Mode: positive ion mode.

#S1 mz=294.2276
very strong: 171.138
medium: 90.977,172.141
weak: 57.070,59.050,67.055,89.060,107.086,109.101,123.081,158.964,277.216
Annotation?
Likely formula C14H28O5 ([M+NH4]+, ion C14H32NO5+). Much of the strong signal is not assigned to this ion. It comes off at 3.9 min.

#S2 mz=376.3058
very strong: 179.107 [C11H15O2+]
strong: 97.065 [C6H9O+],99.044 [C5H7O2+],113.060 [C6H9O2+],135.081 [C9H11O+],223.133
medium: 57.034 [C3H5O+],81.070 [C6H9+],89.060,95.086 [C7H11+],111.081 [C7H11O+],115.076 [C6H11O2+],123.081 [C8H11O+],295.227 [C18H31O3+]
What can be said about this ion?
Ion formula probably C20H42NO5+. Another ion of the same compound would help confirm this. Estimated probability 0.61. It comes off at 4.1 min.

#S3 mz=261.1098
very strong: 261.110 [precursor]
medium: 55.055 [C4H7+],69.070 [C5H9+],81.070 [C6H9+],83.086 [C6H11+],88.076,90.977,95.085 [C7H11+],109.065 [C7H9O+],109.101 [C8H13+],113.060 [C6H9O2+],121.101 [C9H13+],214.217,243.159
Annotation?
Likely formula C13H18O4 ([M+Na]+, ion C13H18NaO4+). Class: Benzene and substituted derivatives. Another ion of the same compound would help confirm this. Estimated probability 0.82. It comes off at 3.8 min.

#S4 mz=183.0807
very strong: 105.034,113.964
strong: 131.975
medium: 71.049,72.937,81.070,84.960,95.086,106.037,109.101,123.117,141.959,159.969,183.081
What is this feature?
Benzophenone, O=C(c1ccccc1)c1ccccc1; C13H10O, [M+H]+. No standard was run. Much of the strong signal is not assigned to this ion. It comes off at 4.3 min.

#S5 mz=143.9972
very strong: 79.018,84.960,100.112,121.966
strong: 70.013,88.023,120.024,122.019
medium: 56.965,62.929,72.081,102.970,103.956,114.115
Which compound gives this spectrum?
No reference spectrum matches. Formula: undetermined. Fragments with one fitting formula: 79.018 C5H3O+. It comes off at 3.7 min.

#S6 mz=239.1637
very strong: 59.050 [C3H7O+],105.034 [C7H5O+],123.081 [C8H11O+],163.075
strong: 95.085 [C7H11+],121.101 [C9H13+]
medium: 69.070 [C5H9+],81.070 [C6H9+],109.101 [C8H13+],119.086 [C9H11+],163.112 [C11H15O+],164.079,223.169,239.162 [precursor]
Best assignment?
Ion formula probably C14H23O3+. Estimated probability 0.59. It comes off at 3.6 min.
Chance of each structure for C14H22O3 [M+H]+: 2-[(3S,4R)-4-methyl-2-oxo-3-(3-oxobutyl)cyclohexyl]propanal, CC(=O)CCC1C(=O)C(C(C)C=O)CCC1C (0.10); 2,6-dimethyl-2,6-bis(2-oxopropyl)cyclohexan-1-one, CC(=O)CC1(C)CCCC(C)(CC(C)=O)C1=O (0.06); other (0.84)

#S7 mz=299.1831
very strong: 299.183 [precursor]
medium: 69.070 [C5H9+],74.097,81.070 [C6H9+],95.086 [C7H11+],99.080 [C6H11O+],109.065 [C7H9O+],109.101 [C8H13+],121.101 [C9H13+],123.081 [C8H11O+],123.117 [C9H15+],209.190,219.174,237.185
Best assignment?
Ion formula probably C14H28NaO5+. Another ion of the same compound would help confirm this. Estimated probability 0.84. It comes off at 4.0 min.

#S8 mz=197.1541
very strong: 95.086 [C7H11+],106.992,121.101 [C9H13+],125.003,158.003,158.154
strong: 57.070 [C4H9+],69.070 [C5H9+],81.070 [C6H9+],109.101 [C8H13+],123.081 [C8H11O+],123.117 [C9H15+],137.097 [C9H13O+],170.178
Annotation?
The ion is C12H21O2+. Estimated probability 1.00. It comes off at 3.9 min.

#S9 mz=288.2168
very strong: 90.977
strong: 95.086 [C7H11+],109.101 [C8H13+],149.133 [C11H17+],220.934
medium: 69.045,71.049 [C4H7O+],81.070 [C6H9+],97.065 [C6H9O+],99.044 [C5H7O2+],113.060 [C6H9O2+],125.096 [C8H13O+],179.107,183.174 [C12H23O+]
Annotation?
Likely formula C15H26O4 ([M+NH4]+, ion C15H30NO4+). Estimated probability 0.83. It comes off at 3.7 min.

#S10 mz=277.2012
very strong: 171.138 [C10H19O2+]
medium: 57.070 [C4H9+],81.070 [C6H9+],83.086 [C6H11+],99.080 [C6H11O+],109.101 [C8H13+],123.117 [C9H15+],172.141
weak: 69.070,80.948,95.086,107.086,123.081 [C8H11O+],157.050
Identity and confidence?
Tentatively 2-[2-(2-hydroxyethoxy)ethoxy]ethyl octanoate, CCCCCCCC(=O)OCCOCCOCCO (C14H28O5, [M+H]+). Class: Fatty Acyls. Estimated probability 0.60. It comes off at 4.0 min.
Chance of each structure for C14H28O5 [M+H]+: 2-[2-(2-hydroxyethoxy)ethoxy]ethyl octanoate, CCCCCCCC(=O)OCCOCCOCCO (0.60); other (0.40)

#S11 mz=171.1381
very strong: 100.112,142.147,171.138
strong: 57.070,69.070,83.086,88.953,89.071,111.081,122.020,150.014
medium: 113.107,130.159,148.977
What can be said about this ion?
Likely formula C10H18O2 ([M+H]+, ion C10H19O2+). Much of the strong signal is not assigned to this ion. It comes off at 3.9 min.

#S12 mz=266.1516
very strong: 59.050 [C3H7O+],250.178
medium: 57.070 [C4H9+],95.085 [C7H11+],107.086 [C8H11+],115.112 [C7H15O+],123.081 [C8H11O+],173.154 [C10H21O2+],249.184,249.206,266.152 [precursor]
weak: 109.065 [C7H9O+],109.101 [C8H13+],117.091 [C6H13O2+]
Best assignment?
Likely formula C13H25NO2 ([M+K]+, ion C13H25KNO2+). Another ion of the same compound would help confirm this. Estimated probability 0.76. It comes off at 4.0 min.

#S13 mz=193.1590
very strong: 95.086 [C7H11+],107.086 [C8H11+],119.049,121.101 [C9H13+],175.148 [C13H19+],177.164,193.159 [precursor]
strong: 81.070 [C6H9+],93.070 [C7H9+],109.101 [C8H13+],119.086 [C9H11+],120.053,133.101 [C10H13+],135.117 [C10H15+]
What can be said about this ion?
The ion is C13H21O+. Estimated probability 0.97. It comes off at 4.0 min.

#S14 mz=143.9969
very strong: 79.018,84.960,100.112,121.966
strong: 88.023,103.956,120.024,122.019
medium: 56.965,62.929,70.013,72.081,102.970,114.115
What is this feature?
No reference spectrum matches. Formula: undetermined. Fragments with one fitting formula: 79.018 C5H3O+. It comes off at 4.0 min.

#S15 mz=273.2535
very strong: 69.070 [C5H9+],83.086 [C6H11+],95.086 [C7H11+],109.101 [C8H13+],121.101 [C9H13+],175.148,193.159,228.196 [C13H26NO2+]
strong: 81.070 [C6H9+],90.977,97.101 [C7H13+],99.080 [C6H11O+],211.169,239.164
Best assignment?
The ion is C15H33N2O2+. A better scan would help confirm this. Estimated probability 0.97. It comes off at 3.9 min.

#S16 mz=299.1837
very strong: 299.183 [precursor]
strong: 81.070 [C6H9+],123.081 [C8H11O+]
medium: 67.055 [C5H7+],89.060 [C4H9O2+],93.070 [C7H9+],95.086 [C7H11+],97.065 [C6H9O+],107.086 [C8H11+],109.101 [C8H13+],111.044 [C6H7O2+],113.060 [C6H9O2+],121.101 [C9H13+],137.096 [C9H13O+]
What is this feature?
Ion formula probably C14H28NaO5+. Another ion of the same compound would help confirm this. Estimated probability 0.88. It comes off at 3.9 min.

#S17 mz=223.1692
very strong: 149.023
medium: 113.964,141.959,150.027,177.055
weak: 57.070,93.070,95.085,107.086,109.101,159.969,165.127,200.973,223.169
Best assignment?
The ion is C14H23O2+. A better scan would help confirm this. Much of the strong signal is not assigned to this ion. It comes off at 4.3 min.

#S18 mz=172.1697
very strong: 172.170 [precursor]
strong: 88.076 [C4H10NO+]
medium: 57.070 [C4H9+],100.112 [C6H14N+],102.091 [C5H12NO+],150.014
weak: 69.070 [C5H9+],71.086 [C5H11+],74.060 [C3H8NO+],116.107 [C6H14NO+],122.019,128.144 [C8H18N+],132.004,142.147
What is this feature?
Tentatively Decanamide, CCCCCCCCCC(N)=O (C10H21NO, [M+H]+). Class: Fatty Acyls. Estimated probability 0.70. It comes off at 4.3 min.
Chance of each structure for C10H21NO [M+H]+: Decanamide, CCCCCCCCCC(N)=O (0.70); other (0.30)

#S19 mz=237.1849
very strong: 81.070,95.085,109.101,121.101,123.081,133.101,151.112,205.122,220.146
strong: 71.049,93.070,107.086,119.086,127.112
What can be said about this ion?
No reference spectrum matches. Formula: undetermined. Fragments with one fitting formula: 151.112 C10H15O+, 133.101 C10H13+, 127.112 C8H15O+, 123.081 C8H11O+, 121.101 C9H13+, 119.086 C9H11+, 109.101 C8H13+, 107.086 C8H11+, 95.085 C7H11+, 93.070 C7H9+, 81.070 C6H9+, 71.049 C4H7O+. It comes off at 4.3 min.

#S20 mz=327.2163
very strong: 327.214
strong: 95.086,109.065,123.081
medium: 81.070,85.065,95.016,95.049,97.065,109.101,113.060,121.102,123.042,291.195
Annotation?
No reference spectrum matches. Candidate ion formulas, none certain: C18H31O5+ (score 0.80, explains 90%). Assuming C18H31O5+: peaks explained: 291.195 C18H27O3+, 123.081 C8H11O+, 121.102 C9H13+, 113.060 C6H9O2+, 109.101 C8H13+, 109.065 C7H9O+, 97.065 C6H9O+, 95.086 C7H11+, 95.049 C6H7O+, 85.065 C5H9O+, 81.070 C6H9+. Losses from the precursor: 2 H2O to 291.195. It comes off at 4.2 min.

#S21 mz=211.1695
very strong: 81.070 [C6H9+],95.086 [C7H11+],109.101 [C8H13+],175.148 [C13H19+],193.159 [C13H21O+]
strong: 55.055 [C4H7+],67.055 [C5H7+],69.070 [C5H9+],83.086 [C6H11+],93.070 [C7H9+],111.081 [C7H11O+],119.086,133.101 [C10H13+],135.117 [C10H15+]
Best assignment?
Probably FA 13:1;O, C13H24O3, as [M+H-H2O]+. Estimated probability 0.72. It comes off at 3.9 min.

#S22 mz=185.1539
very strong: 84.960,123.117 [C9H15+]
strong: 69.070 [C5H9+],81.070 [C6H9+],83.086 [C6H11+],85.065 [C5H9O+],95.086 [C7H11+],107.086 [C8H11+],109.101 [C8H13+],149.133 [C11H17+],163.115,167.143 [C11H19O+]
medium: 57.070 [C4H9+],162.007
What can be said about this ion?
Likely formula C11H20O2 ([M+H]+, ion C11H21O2+). Estimated probability 0.82. It comes off at 3.8 min.

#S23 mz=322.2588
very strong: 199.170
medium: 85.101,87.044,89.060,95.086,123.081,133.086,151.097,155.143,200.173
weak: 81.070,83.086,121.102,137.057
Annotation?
The ion is C16H36NO5+. Much of the strong signal is not assigned to this ion. It comes off at 4.0 min.

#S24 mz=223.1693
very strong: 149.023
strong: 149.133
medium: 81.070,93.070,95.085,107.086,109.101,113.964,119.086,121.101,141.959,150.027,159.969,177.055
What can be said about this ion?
The ion is C14H23O2+. Much of the strong signal is not assigned to this ion. It comes off at 3.8 min.

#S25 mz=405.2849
very strong: 277.216 [C18H29O2+]
strong: 81.070 [C6H9+],278.220
medium: 71.086 [C5H11+],85.101 [C6H13+],93.070 [C7H9+],95.086 [C7H11+],113.096 [C7H13O+],121.101 [C9H13+],139.112 [C9H15O+],147.117 [C11H15+],151.112 [C10H15O+],165.128 [C11H17O+],295.227 [C18H31O3+]
What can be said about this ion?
Tentatively the lipid MG 18:1;O3 (C21H40O7, [M+H]+). Estimated probability 0.52. It comes off at 3.9 min.

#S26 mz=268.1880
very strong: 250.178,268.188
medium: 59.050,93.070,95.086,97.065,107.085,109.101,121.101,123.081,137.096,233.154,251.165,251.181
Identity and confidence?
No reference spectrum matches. Candidate ion formulas, none certain: C13H27NNaO3+ (score 0.35, explains 77%). Losses from the precursor: H2O to 250.178. Fragments with one fitting formula: 59.050 C3H7O+. It comes off at 4.0 min.

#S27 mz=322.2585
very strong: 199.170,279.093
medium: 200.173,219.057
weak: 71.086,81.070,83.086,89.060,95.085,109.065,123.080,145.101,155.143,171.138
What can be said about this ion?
Likely formula C16H32O5 ([M+NH4]+, ion C16H36NO5+). Much of the strong signal is not assigned to this ion. It comes off at 4.2 min.

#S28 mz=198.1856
very strong: 106.992,125.003,158.003,158.154 [C9H20NO+]
strong: 69.070 [C5H9+],81.070 [C6H9+],95.086 [C7H11+],121.101 [C9H13+],128.951,135.117 [C10H15+],163.148 [C12H19+],170.178,176.014,198.186 [precursor]
What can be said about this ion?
The ion is C12H24NO+. A better scan would help confirm this. Estimated probability 0.97. It comes off at 3.6 min.

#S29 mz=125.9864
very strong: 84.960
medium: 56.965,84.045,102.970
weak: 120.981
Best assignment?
Likely calcium adduct ion: CaC3H4NO2+. Estimated probability 0.65. It comes off at 3.8 min.

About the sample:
Instrument: Q Exactive
Run type: blank
Project: Schizophrenia and aging study
